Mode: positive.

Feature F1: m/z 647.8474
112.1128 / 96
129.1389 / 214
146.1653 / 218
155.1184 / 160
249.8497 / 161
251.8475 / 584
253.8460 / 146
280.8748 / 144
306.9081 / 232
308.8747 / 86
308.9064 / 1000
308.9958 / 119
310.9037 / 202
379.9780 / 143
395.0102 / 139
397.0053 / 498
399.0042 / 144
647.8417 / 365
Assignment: Reads as inorganic or metal-containing ion. Observed at 238 s.

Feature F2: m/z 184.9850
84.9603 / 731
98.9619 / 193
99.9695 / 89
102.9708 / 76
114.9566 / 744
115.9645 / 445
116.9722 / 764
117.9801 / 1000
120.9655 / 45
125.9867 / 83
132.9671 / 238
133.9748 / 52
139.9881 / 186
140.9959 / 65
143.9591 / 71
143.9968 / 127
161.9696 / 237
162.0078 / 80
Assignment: Reads as inorganic or metal-containing ion. Observed at 318 s.

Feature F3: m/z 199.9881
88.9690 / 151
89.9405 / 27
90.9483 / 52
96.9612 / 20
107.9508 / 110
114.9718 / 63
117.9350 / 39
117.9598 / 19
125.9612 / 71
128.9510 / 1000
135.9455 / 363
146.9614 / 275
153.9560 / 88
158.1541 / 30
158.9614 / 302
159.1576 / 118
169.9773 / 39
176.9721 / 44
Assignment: Reads as inorganic or metal-containing ion. Observed at 284 s.

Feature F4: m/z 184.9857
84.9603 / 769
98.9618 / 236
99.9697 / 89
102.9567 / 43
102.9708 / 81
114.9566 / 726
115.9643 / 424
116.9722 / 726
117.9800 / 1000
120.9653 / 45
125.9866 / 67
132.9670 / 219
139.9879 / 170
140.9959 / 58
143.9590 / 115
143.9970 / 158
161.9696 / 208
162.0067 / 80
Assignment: Reads as inorganic or metal-containing ion. Observed at 297 s.

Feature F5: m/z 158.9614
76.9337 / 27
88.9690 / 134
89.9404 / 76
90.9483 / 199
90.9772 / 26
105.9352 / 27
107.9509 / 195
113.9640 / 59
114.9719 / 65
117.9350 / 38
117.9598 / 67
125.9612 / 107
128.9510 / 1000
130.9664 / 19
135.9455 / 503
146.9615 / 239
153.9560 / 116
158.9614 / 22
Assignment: Reads as inorganic or metal-containing ion. Observed at 211 s.

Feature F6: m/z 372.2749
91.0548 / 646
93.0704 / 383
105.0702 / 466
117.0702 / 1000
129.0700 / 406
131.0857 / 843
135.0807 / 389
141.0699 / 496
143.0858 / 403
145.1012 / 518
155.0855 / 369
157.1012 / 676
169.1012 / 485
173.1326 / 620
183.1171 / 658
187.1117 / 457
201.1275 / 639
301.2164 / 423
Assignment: Ion C20H38NO5+, likely [M+NH4]+ of C20H34O5; structure open. Observed at 275 s.
Structure candidates for C20H34O5 [M+NH4]+, most likely first: 13,14-dihydro-15-keto-PGF2alpha (LMFA03010027), CCCCCC(=O)CCC1C(O)CC(O)C1CC=CCCCC(=O)O (27%); not listed (73%)
Assigned peaks: 301.2164 = C20H29O2+ (loss of H9NO3); 201.1275 = C14H17O+; 187.1117 = C13H15O+; 183.1171 = C14H15+; 173.1326 = C13H17+; 169.1012 = C13H13+; 157.1012 = C12H13+; 155.0855 = C12H11+; 145.1012 = C11H13+; 143.0858 = C11H11+; 141.0699 = C11H9+; 135.0807 = C9H11O+; 131.0857 = C10H11+; 129.0700 = C10H9+; 117.0702 = C9H9+; 105.0702 = C8H9+; 93.0704 = C7H9+; 91.0548 = C7H7+

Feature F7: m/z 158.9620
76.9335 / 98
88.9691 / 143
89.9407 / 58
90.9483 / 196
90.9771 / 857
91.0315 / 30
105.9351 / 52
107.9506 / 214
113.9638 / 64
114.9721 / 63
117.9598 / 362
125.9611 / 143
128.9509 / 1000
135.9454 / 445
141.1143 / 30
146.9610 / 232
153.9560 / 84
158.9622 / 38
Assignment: Reads as inorganic or metal-containing ion. Observed at 397 s.

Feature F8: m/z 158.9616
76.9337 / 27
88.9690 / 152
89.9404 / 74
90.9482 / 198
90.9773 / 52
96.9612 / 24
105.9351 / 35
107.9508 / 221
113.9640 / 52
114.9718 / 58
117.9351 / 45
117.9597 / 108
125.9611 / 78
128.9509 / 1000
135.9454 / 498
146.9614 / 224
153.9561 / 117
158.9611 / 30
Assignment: Reads as inorganic or metal-containing ion. Observed at 242 s.

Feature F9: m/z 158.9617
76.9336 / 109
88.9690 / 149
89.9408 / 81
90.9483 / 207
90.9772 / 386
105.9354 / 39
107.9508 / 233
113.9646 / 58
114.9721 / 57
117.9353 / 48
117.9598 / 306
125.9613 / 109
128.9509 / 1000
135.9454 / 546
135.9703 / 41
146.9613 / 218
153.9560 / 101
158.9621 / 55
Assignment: Reads as inorganic or metal-containing ion. Observed at 330 s.

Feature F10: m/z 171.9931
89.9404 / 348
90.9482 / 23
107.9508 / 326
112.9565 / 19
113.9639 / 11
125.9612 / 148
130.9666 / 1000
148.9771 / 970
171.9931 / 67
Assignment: Reads as inorganic or metal-containing ion. Observed at 267 s.

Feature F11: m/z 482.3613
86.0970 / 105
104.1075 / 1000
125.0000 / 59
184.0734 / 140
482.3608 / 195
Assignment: Likely the lipid LPC O-16:0 (C24H52NO6P, [M+H]+). Observed at 357 s.
Assigned peaks: 482.3608 = precursor; 184.0734 = C5H15NO4P+; 125.0000 = C2H6O4P+; 104.1075 = C5H14NO+; 86.0970 = C5H12N+

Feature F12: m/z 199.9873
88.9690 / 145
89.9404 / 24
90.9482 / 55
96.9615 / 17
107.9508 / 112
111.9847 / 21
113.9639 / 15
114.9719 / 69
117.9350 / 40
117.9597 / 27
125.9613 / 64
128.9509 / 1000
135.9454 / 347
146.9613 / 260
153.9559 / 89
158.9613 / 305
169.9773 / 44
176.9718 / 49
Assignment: Reads as inorganic or metal-containing ion. Observed at 318 s.

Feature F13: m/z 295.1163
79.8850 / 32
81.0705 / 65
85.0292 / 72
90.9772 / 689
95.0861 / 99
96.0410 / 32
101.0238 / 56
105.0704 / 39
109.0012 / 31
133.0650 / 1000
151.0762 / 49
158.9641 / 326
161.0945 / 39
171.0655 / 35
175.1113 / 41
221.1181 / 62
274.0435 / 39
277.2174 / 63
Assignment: Ion formula probably C15H19O6+. A better scan would help confirm this. Some main peaks are unassigned, so the spectrum may be mixed. Observed at 319 s.

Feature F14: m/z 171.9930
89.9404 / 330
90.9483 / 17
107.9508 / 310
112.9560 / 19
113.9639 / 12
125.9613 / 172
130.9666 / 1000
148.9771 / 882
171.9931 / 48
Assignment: Reads as inorganic or metal-containing ion. Observed at 215 s.

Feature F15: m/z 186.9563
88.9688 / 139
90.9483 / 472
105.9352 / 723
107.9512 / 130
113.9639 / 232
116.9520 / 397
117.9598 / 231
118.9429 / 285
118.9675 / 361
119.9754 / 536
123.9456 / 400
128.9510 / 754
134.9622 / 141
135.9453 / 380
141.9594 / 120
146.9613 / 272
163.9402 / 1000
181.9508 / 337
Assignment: Reads as inorganic or metal-containing ion. Observed at 215 s.

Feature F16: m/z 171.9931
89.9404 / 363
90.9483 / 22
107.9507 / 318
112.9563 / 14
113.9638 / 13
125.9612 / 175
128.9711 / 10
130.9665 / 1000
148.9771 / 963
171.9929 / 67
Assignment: Reads as inorganic or metal-containing ion. Observed at 236 s.

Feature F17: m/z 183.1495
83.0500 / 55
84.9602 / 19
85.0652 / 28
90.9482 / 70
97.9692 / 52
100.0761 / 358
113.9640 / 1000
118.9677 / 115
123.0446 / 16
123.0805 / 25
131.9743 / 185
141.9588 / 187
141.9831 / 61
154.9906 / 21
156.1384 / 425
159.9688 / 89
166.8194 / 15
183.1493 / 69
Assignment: Ion formula C10H19N2O+; adduct and structure open. A better scan would help confirm this. Some main peaks are unassigned, so the spectrum may be mixed. Observed at 242 s.

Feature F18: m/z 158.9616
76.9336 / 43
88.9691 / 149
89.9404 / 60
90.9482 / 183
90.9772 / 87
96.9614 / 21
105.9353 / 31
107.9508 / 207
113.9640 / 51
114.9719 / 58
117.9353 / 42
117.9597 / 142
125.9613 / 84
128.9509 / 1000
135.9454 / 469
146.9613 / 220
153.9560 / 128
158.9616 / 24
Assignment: Reads as inorganic or metal-containing ion. Observed at 267 s.

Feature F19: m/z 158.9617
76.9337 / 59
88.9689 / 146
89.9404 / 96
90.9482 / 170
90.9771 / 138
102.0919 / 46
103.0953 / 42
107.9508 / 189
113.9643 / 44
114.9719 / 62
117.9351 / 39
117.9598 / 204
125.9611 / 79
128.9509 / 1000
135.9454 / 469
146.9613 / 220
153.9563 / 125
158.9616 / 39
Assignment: Reads as inorganic or metal-containing ion. Observed at 288 s.

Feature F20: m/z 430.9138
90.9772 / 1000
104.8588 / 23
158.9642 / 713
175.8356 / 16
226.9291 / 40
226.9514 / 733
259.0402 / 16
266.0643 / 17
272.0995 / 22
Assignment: Probably not a sample metabolite as such: salt cluster ion, C6H6O12Na7+. Observed at 401 s.

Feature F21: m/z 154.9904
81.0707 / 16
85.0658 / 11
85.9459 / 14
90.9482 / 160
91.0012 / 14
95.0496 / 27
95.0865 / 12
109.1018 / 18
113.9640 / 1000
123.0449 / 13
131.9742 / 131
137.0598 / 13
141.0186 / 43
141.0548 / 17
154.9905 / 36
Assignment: Probably not a sample metabolite as such: iron adduct ion, FeC4H7N2O+. Observed at 227 s.

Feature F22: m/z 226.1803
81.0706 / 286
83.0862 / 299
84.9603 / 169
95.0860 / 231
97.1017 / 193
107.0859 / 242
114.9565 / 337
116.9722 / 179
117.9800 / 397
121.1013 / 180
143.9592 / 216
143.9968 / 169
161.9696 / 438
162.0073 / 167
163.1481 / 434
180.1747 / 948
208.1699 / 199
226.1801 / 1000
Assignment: Ion formula probably C13H24NO2+. Observed at 260 s.
Structure candidates for C13H25NO3 [M+H-H2O]+, most likely first: 13-amino-13-oxotridecanoic acid, NC(=O)CCCCCCCCCCCC(=O)O (in silico) (11%); not listed (89%)
Assigned peaks: 226.1801 = precursor; 208.1699 = C13H22NO+ (loss of H2O); 180.1747 = C12H22N+ (loss of CH2O2); 163.1481 = C12H19+ (loss of CH5NO2); 121.1013 = C9H13+; 107.0859 = C8H11+; 97.1017 = C7H13+; 95.0860 = C7H11+; 83.0862 = C6H11+; 81.0706 = C6H9+

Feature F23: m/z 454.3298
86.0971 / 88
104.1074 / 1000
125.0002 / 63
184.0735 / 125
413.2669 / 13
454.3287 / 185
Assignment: Likely the lipid LPC O-14:0 (C22H48NO6P, [M+H]+). Observed at 317 s.
Assigned peaks: 454.3287 = precursor; 184.0735 = C5H15NO4P+; 125.0002 = C2H6O4P+; 104.1074 = C5H14NO+; 86.0971 = C5H12N+

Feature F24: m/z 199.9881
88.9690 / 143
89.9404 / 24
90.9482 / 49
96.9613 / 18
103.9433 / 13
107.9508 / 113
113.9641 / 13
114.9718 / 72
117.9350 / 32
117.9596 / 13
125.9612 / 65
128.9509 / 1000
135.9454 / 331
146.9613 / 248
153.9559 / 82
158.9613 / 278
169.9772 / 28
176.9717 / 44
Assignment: Reads as inorganic or metal-containing ion. Observed at 227 s.

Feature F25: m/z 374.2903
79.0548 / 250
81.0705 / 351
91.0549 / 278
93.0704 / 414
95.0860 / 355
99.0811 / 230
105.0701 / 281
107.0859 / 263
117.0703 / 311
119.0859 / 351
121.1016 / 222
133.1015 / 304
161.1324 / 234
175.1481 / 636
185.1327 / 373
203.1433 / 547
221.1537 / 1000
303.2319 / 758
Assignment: Ion formula probably C20H40NO5+. Observed at 280 s.
Assigned peaks: 303.2319 = C20H31O2+ (loss of H9NO3); 203.1433 = C14H19O+; 185.1327 = C14H17+; 175.1481 = C13H19+; 161.1324 = C12H17+; 133.1015 = C10H13+; 121.1016 = C9H13+; 119.0859 = C9H11+; 117.0703 = C9H9+; 107.0859 = C8H11+; 105.0701 = C8H9+; 99.0811 = C6H11O+; 95.0860 = C7H11+; 93.0704 = C7H9+; 91.0549 = C7H7+; 81.0705 = C6H9+; 79.0548 = C6H7+

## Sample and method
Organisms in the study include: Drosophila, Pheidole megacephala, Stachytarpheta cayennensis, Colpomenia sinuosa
Mass spectrometer: Q Exactive
Method: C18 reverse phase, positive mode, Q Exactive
Extract: methanol-water (4:1)
Material: insect
Latitude and longitude as deposited: 21.65 N, 158.07 W
Title: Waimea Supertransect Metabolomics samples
